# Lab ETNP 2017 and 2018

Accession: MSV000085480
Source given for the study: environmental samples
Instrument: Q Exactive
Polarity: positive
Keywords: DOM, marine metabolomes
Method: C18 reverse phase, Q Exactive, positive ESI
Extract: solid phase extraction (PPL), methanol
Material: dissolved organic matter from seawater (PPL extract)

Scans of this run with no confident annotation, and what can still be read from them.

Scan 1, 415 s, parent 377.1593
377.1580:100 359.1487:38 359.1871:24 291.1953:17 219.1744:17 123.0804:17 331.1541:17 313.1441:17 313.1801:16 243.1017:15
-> Ion C20H25O7+, likely [M+H]+ of C20H24O7; structure open. Estimated probability 0.77.
Assigned peaks: m/z 377.1580 precursor; m/z 359.1487 C20H23O6+; m/z 331.1541 C19H23O5+; m/z 313.1441 C19H21O4+; m/z 243.1017 C15H15O3+; m/z 123.0804 C8H11O+

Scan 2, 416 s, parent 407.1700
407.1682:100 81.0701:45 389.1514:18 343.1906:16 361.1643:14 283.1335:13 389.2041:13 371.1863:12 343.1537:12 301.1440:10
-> Tentative composition C21H27O8+. A better scan would help confirm this. Estimated probability 0.77.
Assigned peaks: m/z 407.1682 precursor; m/z 361.1643 C20H25O6+; m/z 343.1537 C20H23O5+; m/z 301.1440 C18H21O4+; m/z 283.1335 C18H19O3+; m/z 81.0701 C6H9+

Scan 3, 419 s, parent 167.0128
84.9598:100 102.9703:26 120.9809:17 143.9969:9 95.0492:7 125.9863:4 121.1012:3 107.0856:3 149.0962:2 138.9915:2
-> Reads as inorganic or metal-containing ion. Estimated probability 0.80.

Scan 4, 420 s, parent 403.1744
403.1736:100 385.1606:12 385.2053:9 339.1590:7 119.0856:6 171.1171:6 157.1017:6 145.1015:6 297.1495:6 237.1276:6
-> Tentative composition C22H27O7+. A better scan would help confirm this. Estimated probability 0.87.
Assigned peaks: m/z 403.1736 precursor; m/z 339.1590 C21H23O4+; m/z 297.1495 C19H21O3+; m/z 237.1276 C17H17O+; m/z 171.1171 C13H15+; m/z 157.1017 C12H13+; m/z 145.1015 C11H13+; m/z 119.0856 C9H11+

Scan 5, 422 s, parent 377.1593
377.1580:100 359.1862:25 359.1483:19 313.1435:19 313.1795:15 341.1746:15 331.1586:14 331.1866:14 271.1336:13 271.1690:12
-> The ion is C20H25O7+. Estimated probability 1.00.
Assigned peaks: m/z 377.1580 precursor; m/z 359.1483 C20H23O6+; m/z 313.1435 C19H21O4+; m/z 271.1690 C18H23O2+; m/z 271.1336 C17H19O3+

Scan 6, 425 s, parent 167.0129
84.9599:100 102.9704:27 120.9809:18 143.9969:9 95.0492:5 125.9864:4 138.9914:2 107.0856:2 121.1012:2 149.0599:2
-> Reads as inorganic or metal-containing ion. Estimated probability 0.80.

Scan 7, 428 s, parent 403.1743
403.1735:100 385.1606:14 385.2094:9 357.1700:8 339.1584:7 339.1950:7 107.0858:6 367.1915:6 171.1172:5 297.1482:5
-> Tentative composition C22H27O7+. A better scan would help confirm this. Estimated probability 0.82.
Assigned peaks: m/z 403.1735 precursor; m/z 357.1700 C21H25O5+; m/z 339.1584 C21H23O4+; m/z 297.1482 C19H21O3+; m/z 171.1172 C13H15+; m/z 107.0858 C8H11+

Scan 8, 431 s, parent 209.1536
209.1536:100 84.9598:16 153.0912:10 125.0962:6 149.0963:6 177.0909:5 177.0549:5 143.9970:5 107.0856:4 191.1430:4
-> The ion is C13H21O2+. Estimated probability 1.00.
Assigned peaks: m/z 209.1536 precursor; m/z 191.1430 C13H19O+; m/z 153.0912 C9H13O2+; m/z 149.0963 C10H13O+; m/z 125.0962 C8H13O+; m/z 107.0856 C8H11+
